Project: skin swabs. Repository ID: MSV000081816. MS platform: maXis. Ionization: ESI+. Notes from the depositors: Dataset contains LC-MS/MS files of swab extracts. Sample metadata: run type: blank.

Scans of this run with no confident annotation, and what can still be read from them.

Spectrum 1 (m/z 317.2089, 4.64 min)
Peak: 111.080 / 57 "C7H11O+", Peak: 133.105 / 69, Peak: 137.095 / 62 "C9H13O+", Peak: 149.096 / 147 "C10H13O+", Peak: 163.109 / 255, Peak: 171.116 / 116 "C13H15+", Peak: 186.135 / 100, Peak: 189.133 / 111, Peak: 197.131 / 82 "C15H17+", Peak: 215.140 / 239 "C15H19O+", Peak: 216.143 / 70, Peak: 217.124 / 61 "C14H17O2+", Peak: 229.160 / 137 "C16H21O+", Peak: 231.078 / 65, Peak: 243.209 / 195 "C18H27+", Peak: 253.196 / 168 "C19H25+", Peak: 257.162 / 72, Peak: 271.167 / 93 "C18H23O2+", Peak: 271.206 / 693 "C19H27O+", Peak: 272.207 / 148, Peak: 272.243 / 62, Peak: 275.164 / 141 "C17H23O3+", Peak: 299.195 / 105, Peak: 301.212 / 149, Peak: 301.239 / 81, Peak: 306.133 / 75, Peak: 315.206 / 89, Peak: 317.212 / 999.
Result: Ion C20H29O3+, likely [M+H]+ of C20H28O3; structure open. Confidence 0.80.

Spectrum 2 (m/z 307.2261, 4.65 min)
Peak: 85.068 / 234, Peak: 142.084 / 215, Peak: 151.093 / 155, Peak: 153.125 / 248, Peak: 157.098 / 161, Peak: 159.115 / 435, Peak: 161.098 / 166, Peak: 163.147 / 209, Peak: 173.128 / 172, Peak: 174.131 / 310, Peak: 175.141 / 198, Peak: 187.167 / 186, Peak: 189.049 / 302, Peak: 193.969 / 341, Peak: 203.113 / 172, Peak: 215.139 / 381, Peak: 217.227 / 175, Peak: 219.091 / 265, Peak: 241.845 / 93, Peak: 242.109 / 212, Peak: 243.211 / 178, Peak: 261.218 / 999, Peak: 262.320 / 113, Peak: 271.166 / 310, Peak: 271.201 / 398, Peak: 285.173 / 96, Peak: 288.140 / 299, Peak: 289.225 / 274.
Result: Ion formula probably C19H31O3+. Possibly formed in the source. Much of the strong signal is not assigned to this ion.

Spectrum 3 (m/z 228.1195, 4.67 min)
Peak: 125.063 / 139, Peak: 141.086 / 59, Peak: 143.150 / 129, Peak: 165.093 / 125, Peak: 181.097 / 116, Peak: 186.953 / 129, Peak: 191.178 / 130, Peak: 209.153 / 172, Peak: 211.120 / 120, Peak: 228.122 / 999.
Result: Ion formula probably C9H19NNaO4+. This ion alone may not settle the call. Much of the strong signal is not assigned to this ion.

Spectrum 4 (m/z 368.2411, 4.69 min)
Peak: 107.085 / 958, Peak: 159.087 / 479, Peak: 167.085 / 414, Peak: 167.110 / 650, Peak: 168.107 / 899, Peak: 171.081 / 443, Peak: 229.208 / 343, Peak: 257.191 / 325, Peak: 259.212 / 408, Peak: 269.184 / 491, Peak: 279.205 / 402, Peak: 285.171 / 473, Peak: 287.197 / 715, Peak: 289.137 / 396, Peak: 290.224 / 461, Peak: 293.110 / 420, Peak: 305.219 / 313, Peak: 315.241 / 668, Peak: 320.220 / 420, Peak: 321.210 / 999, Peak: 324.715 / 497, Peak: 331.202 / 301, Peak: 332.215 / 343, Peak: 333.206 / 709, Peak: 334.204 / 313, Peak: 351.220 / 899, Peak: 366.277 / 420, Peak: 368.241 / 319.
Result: Ion formula probably C20H34NO5+. This scan alone may not settle the call.

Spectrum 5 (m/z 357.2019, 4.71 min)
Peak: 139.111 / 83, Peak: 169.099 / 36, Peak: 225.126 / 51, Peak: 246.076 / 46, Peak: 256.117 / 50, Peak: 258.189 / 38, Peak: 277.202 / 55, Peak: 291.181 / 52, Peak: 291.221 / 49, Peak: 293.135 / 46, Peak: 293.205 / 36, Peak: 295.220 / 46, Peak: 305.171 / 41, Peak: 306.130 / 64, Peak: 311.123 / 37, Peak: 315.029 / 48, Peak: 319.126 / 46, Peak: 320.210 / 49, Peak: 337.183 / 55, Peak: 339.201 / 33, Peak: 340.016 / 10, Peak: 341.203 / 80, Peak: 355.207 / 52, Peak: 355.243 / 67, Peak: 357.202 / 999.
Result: Composition C20H30NaO4+; not identified further. This ion alone may not settle the call.

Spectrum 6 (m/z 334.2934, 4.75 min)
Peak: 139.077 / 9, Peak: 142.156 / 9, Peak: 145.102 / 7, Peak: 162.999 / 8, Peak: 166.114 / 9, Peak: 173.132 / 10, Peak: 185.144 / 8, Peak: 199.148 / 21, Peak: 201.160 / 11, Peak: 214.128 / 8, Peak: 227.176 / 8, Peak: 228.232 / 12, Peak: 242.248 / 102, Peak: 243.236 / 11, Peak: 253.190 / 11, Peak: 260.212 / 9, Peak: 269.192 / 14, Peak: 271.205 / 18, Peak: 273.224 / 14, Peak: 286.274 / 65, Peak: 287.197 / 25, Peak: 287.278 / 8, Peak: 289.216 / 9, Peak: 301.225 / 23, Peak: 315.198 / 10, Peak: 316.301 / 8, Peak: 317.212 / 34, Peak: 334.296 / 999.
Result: Ion formula probably C18H40NO4+. This ion alone may not settle the call.

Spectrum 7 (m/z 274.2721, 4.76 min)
Peak: 99.093 / 11, Peak: 106.087 / 15, Peak: 176.099 / 24, Peak: 191.140 / 24, Peak: 212.178 / 18, Peak: 212.237 / 494 "C14H30N+", Peak: 213.241 / 166, Peak: 272.261 / 11, Peak: 274.276 / 999 "precursor".
Result: Ion formula probably C16H36NO2+. This scan alone may not settle the call. Confidence 0.77.

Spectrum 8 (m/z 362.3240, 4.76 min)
Peak: 121.099 / 20 "C9H13+", Peak: 132.101 / 21 "C6H14NO2+", Peak: 158.000 / 17, Peak: 172.113 / 17, Peak: 183.171 / 19, Peak: 189.043 / 20, Peak: 212.230 / 20, Peak: 240.113 / 19, Peak: 241.174 / 14, Peak: 243.091 / 14, Peak: 253.068 / 16, Peak: 255.179 / 17, Peak: 255.216 / 13, Peak: 256.265 / 216 "C16H34NO+", Peak: 257.262 / 63, Peak: 258.271 / 12, Peak: 275.200 / 16, Peak: 280.063 / 28, Peak: 300.291 / 72 "C18H38NO2+", Peak: 332.281 / 18 "C18H38NO4+", Peak: 333.214 / 16, Peak: 340.865 / 21, Peak: 342.202 / 26, Peak: 342.296 / 15, Peak: 344.311 / 47, Peak: 360.221 / 43, Peak: 360.303 / 37, Peak: 362.326 / 999 "precursor".
Result: Ion C20H44NO4+, likely [M+H]+ of C20H43NO4; structure open. This scan alone may not settle the call. Confidence 0.79.
Candidates for C20H43NO4 [M+H]+, with the chance of each: CCCCCCCCCCCCN(CCOCCO)CCOCCO (0.29) | something else (0.71)

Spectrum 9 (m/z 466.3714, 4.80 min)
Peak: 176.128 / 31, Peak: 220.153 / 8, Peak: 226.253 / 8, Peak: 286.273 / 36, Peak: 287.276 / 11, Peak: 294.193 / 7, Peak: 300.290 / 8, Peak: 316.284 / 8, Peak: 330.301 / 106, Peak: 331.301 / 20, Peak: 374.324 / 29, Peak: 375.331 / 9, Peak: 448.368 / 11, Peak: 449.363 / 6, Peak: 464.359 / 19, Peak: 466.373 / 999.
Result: Candidate ion formulas, none certain: C24H52NO7+ (score 0.43, explains 96%).

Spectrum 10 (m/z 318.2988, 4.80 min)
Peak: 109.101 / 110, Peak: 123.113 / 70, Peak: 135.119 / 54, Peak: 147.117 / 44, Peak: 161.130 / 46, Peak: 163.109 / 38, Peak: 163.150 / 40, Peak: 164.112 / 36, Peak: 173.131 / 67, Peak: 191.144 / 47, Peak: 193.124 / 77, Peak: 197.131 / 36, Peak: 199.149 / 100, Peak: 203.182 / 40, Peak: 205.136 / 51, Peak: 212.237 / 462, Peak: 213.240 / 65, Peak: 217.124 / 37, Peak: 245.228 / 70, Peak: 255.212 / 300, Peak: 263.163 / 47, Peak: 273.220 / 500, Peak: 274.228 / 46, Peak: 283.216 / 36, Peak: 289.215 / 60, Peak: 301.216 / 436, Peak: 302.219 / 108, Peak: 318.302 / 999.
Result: Ion formula probably C18H40NO3+.

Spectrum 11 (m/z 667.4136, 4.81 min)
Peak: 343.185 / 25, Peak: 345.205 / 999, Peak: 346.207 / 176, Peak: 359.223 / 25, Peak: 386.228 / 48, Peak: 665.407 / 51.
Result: Ion formula probably C38H60NaO8+. Confidence 0.84.

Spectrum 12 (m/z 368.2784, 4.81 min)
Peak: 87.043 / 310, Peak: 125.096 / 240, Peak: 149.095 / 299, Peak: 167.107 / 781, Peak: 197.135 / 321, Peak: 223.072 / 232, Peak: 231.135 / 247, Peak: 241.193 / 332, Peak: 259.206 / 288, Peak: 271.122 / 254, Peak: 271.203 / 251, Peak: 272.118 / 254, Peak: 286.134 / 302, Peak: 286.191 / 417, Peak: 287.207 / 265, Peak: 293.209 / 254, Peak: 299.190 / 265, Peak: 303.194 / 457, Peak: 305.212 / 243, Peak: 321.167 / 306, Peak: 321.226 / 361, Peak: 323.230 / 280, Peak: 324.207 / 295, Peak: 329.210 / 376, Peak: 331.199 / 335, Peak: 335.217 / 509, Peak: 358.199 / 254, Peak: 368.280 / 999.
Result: Ion formula probably C21H38NO4+.

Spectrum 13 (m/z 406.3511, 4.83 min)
Peak: 181.161 / 14, Peak: 191.123 / 15, Peak: 212.237 / 11 "C14H30N+", Peak: 219.083 / 14, Peak: 248.076 / 11, Peak: 256.104 / 10, Peak: 256.264 / 262 "C16H34NO+", Peak: 257.265 / 84, Peak: 258.258 / 8, Peak: 272.275 / 9, Peak: 299.275 / 11, Peak: 300.288 / 20 "C18H38NO2+", Peak: 301.291 / 16, Peak: 318.288 / 15, Peak: 323.103 / 9, Peak: 328.152 / 12, Peak: 337.217 / 14, Peak: 344.316 / 14 "C20H42NO3+", Peak: 348.272 / 12 "C18H38NO5+", Peak: 361.233 / 11, Peak: 362.301 / 13, Peak: 372.217 / 10, Peak: 376.300 / 12, Peak: 378.219 / 24, Peak: 388.333 / 33, Peak: 406.355 / 999 "precursor".
Result: Tentatively CCCCCCCCCCCCN(CCO)CCOCCOCCOCCO or a related isomer (C22H47NO5, [M+H]+). This scan alone may not settle the call. Confidence 0.63.
Candidates for C22H47NO5 [M+H]+, with the chance of each: CCCCCCCCCCCCN(CCO)CCOCCOCCOCCO (0.63) | something else (0.37)

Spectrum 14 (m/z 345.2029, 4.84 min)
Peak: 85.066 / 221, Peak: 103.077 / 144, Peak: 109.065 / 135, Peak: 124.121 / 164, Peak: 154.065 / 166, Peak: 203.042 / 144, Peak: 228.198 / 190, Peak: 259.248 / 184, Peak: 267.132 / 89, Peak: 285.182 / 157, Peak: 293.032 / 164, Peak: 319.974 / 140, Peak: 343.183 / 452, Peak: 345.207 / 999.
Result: Ion formula probably C19H30NaO4+. This ion alone may not settle the call.

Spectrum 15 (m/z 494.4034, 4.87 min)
Peak: 102.091 / 7 "C5H12NO+", Peak: 190.141 / 6 "C9H20NO3+", Peak: 212.241 / 10, Peak: 220.168 / 5, Peak: 256.264 / 138 "C16H34NO+", Peak: 257.266 / 32, Peak: 300.290 / 133 "C18H38NO2+", Peak: 301.291 / 17, Peak: 344.316 / 58 "C20H42NO3+", Peak: 345.322 / 6, Peak: 388.342 / 32 "C22H46NO4+", Peak: 389.346 / 7, Peak: 432.370 / 41 "C24H50NO5+", Peak: 433.376 / 12, Peak: 476.395 / 27 "C26H54NO6+", Peak: 477.392 / 5, Peak: 494.406 / 999 "precursor".
Result: Ion C26H56NO7+, likely [M+H]+ of C26H55NO7; structure open. Confidence 0.82.
Candidates for C26H55NO7 [M+H]+, with the chance of each: CCCCCCCCCCCCN(CCOCCO)CCOCCOCCOCCOCCO (in silico) (0.09) | CCCCCCCCCCCCN(CCOCCOCCO)CCOCCOCCOCCO (in silico) (0.05) | CCCCCCCCCCCCN(CCO)CCOCCOCCOCCOCCOCCO (in silico) (0.03) | something else (0.83)
